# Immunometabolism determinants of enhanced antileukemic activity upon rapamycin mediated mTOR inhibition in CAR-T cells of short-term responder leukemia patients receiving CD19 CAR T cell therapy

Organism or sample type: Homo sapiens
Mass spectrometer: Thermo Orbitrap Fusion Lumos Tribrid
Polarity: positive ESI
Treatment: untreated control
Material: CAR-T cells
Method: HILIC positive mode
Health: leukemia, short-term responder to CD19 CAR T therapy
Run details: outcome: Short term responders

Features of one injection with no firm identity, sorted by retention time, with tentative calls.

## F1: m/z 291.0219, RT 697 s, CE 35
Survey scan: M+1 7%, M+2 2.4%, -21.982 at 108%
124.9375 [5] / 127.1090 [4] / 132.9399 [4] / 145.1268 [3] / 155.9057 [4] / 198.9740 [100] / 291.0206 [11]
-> Reads as inorganic or metal-containing ion. Estimated probability 0.65.

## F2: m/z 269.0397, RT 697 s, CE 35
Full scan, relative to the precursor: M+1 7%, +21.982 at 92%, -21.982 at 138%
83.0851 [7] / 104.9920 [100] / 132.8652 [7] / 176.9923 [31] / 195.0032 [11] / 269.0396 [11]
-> Ion formula C6H15NaO8P+; adduct and structure open. This scan alone may not settle the call. Some main peaks are unassigned, so the spectrum may be mixed.

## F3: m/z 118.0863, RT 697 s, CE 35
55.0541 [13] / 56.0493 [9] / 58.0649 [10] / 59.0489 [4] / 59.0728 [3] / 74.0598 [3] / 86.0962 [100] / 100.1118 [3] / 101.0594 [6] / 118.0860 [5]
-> Ion formula C5H12NO2+; adduct and structure open. The spectrum may be mixed.

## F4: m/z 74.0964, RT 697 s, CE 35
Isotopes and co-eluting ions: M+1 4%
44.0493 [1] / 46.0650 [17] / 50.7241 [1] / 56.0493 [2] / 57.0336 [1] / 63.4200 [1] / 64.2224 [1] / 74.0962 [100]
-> Precursor loses C2H4 to 46.0650. Ion formula C4H12N+; adduct and structure open. Class: Organonitrogen compounds. May be an in-source fragment. Estimated probability 1.00.

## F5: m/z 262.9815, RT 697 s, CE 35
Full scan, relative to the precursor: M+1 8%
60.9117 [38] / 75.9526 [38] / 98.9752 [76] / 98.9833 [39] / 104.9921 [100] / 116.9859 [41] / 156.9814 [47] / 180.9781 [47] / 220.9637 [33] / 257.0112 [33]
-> Reads as inorganic or metal-containing ion. Estimated probability 0.65.

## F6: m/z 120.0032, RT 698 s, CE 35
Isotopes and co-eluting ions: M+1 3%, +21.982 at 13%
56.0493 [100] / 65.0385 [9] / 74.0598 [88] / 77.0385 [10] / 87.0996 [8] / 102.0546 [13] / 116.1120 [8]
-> Formula: undetermined. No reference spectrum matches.

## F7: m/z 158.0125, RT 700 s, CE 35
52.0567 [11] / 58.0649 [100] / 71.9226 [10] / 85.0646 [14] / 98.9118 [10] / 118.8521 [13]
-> Formula: undetermined. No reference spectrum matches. The spectrum may be mixed.

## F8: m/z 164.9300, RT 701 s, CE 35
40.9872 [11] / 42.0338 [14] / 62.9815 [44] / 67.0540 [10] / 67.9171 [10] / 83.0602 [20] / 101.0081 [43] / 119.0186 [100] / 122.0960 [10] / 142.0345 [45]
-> Formula: undetermined. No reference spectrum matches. The spectrum may be mixed.
